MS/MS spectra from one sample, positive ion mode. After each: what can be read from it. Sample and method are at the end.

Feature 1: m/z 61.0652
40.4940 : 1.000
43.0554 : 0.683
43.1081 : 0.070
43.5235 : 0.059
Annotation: Tentative composition C3H9O+. A better scan would help confirm this. Much of the strong signal is not assigned to this ion. RT 702 s.

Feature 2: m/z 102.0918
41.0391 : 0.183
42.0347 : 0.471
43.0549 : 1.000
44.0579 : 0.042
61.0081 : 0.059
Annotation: Tentative composition C5H12NO+. Estimated probability 0.87. RT 756 s.
Peaks:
- 43.0549 C3H7+ loss of C2H5NO
- 42.0347 C2H4N+ loss of C3H8O
- 41.0391 C3H5+ loss of C2H7NO

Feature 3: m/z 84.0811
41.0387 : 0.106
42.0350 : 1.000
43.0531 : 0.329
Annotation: Tentative composition C5H10N+. This ion alone may not settle the call. RT 773 s.

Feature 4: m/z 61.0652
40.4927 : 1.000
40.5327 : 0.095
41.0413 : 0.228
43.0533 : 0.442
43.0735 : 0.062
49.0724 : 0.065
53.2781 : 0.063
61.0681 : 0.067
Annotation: Tentative composition C3H9O+. Much of the strong signal is not assigned to this ion. RT 714 s.

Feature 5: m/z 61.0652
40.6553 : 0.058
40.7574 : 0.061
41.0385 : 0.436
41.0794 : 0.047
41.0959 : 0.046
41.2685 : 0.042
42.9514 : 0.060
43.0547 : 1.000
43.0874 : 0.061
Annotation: The ion is C3H9O+. A better scan would help confirm this. Estimated probability 0.90. RT 630 s.
Peaks:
- 43.0547 C3H7+ loss of H2O
Candidates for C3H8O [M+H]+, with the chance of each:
- Methoxyethane, CCOC: 25%
- propan-2-ol, CC(C)O: 7%
- 1-propanol, CCCO: 3%
- other: 65%

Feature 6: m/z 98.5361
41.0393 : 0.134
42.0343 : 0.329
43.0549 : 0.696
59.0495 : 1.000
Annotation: No formula scored well. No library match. RT 687 s.

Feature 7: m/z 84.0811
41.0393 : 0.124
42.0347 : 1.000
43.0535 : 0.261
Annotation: Likely formula C5H9N ([M+H]+, ion C5H10N+). Likely class: Organonitrogen compounds. Estimated probability 0.88. RT 689 s.
Peaks:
- 43.0535 C3H7+ loss of C2H3N
- 42.0347 C2H4N+ loss of C3H6
- 41.0393 C3H5+ loss of C2H5N
Candidates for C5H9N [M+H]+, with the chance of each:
- Isovaleronitrile, CC(C)CC#N: 21%
- other: 79%

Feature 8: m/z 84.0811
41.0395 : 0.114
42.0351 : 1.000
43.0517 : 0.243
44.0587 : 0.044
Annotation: Tentative composition C5H10N+. This ion alone may not settle the call. RT 609 s.

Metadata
Organism: Fraxinus excelsior
Acquired on: 6520 Q-TOF LC/MS (Agilent)
Study design: Untargeted leaf metabolomics of ash (Fraxinus excelsior) trees with low or high susceptibility to ash dieback caused by Hymenoscyphus fraxineus. Five tolerant and five susceptible genotypes were each sampled in triplicate to find discriminating features such as iridoid glycosides.
Health: low susceptibility to ash dieback (tolerant)
Genotype: tree genotype D
Extract: 80% methanol
Material: leaf
Data set: MetaboLights MTBLS372 - GNPS Metabolomic profiling of Fraxinus excelsior genotypes tolerant or susceptible to ash dieback disease reveals changes in iridoid glycosides
